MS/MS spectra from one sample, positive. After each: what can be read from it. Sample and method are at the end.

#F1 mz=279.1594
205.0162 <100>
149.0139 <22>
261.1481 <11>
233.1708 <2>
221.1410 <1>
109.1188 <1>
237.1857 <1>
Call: Composition C16H23O4+; not identified further. A better scan would help confirm this. Much of the strong signal is not assigned to this ion. It comes off at 5.7 min.

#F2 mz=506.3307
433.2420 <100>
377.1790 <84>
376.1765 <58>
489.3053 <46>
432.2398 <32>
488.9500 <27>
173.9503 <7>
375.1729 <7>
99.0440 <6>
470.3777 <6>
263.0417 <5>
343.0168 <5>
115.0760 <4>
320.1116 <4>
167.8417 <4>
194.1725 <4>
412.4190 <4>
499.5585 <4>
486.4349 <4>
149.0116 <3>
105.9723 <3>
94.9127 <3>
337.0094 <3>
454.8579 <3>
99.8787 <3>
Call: Best ion formula, uncertain: C29H47NO4P+. The selected precursor is its M+2 isotope peak. It comes off at 5.8 min.

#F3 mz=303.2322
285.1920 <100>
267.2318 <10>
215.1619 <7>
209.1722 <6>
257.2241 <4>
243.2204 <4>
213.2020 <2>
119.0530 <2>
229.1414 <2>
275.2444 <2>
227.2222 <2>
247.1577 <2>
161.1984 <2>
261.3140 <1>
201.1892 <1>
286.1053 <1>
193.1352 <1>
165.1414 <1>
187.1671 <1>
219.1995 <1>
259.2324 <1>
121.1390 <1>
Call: Best ion formula, uncertain: C20H31O2+. A better scan would help confirm this. Much of the strong signal is not assigned to this ion. It comes off at 5.9 min.

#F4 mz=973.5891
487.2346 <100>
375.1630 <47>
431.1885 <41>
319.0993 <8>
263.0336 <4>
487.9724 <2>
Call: Best ion formula, uncertain: C58H87O8P2+. A better scan would help confirm this. It comes off at 6.0 min.

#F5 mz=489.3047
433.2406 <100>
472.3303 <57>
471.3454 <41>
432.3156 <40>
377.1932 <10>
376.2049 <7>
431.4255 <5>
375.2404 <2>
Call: Best ion formula, uncertain: C29H44O4P+. The selected precursor is its M+2 isotope peak. It comes off at 6.0 min.

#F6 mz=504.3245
375.1731 <100> "C21H28O4P+"
431.2354 <66> "C25H36O4P+"
487.2985 <20> "C29H44O4P+"
319.1094 <5> "C17H20O4P+"
Call: Best ion formula, uncertain: C29H47NO4P+. (p = 0.59). It comes off at 6.0 min.
Chance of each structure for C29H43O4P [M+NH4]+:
- CC(C)(C)c1cc2c(c(C(C)(C)C)c1)OP(=O)(O)Oc1c(cc(C(C)(C)C)cc1C(C)(C)C)C2 47%
- not listed 53%

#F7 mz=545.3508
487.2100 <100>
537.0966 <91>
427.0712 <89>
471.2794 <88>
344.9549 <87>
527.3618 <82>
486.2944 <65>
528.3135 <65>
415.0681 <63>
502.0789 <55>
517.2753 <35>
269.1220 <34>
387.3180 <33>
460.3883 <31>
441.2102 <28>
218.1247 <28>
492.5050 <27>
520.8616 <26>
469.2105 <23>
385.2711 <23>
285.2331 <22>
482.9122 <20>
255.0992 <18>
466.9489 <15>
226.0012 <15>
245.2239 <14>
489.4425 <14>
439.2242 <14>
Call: Best ion formula, uncertain: C31H50N2O4P+. Another ion of the same compound would help confirm this. Much of the strong signal is not assigned to this ion. It comes off at 6.1 min.

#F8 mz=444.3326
315.1812 <100> "C16H27O6+ from *c1ccc(OCCOCCOCCOCCOCCO)cc1"
133.0863 <55>
165.0915 <53> "C10H13O2+"
121.0651 <36> "C8H9O+"
277.2170 <32>
209.1179 <27> "C12H17O3+"
233.1906 <18> "C16H25O+ from *CCOc1ccc(C(C)(C)CC(C)(C)C)cc1"
177.1126 <11>
427.3066 <10> "C24H43O6+"
271.1548 <7> "C14H23O5+"
147.0809 <7> "C10H11O+"
227.1285 <6> "C12H19O4+"
321.2433 <3>
149.0967 <2>
191.1072 <1>
221.1388 <1>
93.0697 <1>
Call: [M+NH4]+ of C24H42O6, probably CC(C)(C)CC(C)(C)c1ccc(OCCOCCOCCOCCOCCO)cc1. Class: Benzene and substituted derivatives. (p = 0.71). It comes off at 6.1 min.
Chance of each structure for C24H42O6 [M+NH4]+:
- CC(C)(C)CC(C)(C)c1ccc(OCCOCCOCCOCCOCCO)cc1 71%
- CCCCCC(C)(C)c1ccc(OCCOCCOCCOCCOCCO)cc1 4%
- not listed 25%

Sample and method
Instrument: LTQ Velos ETD
Sample: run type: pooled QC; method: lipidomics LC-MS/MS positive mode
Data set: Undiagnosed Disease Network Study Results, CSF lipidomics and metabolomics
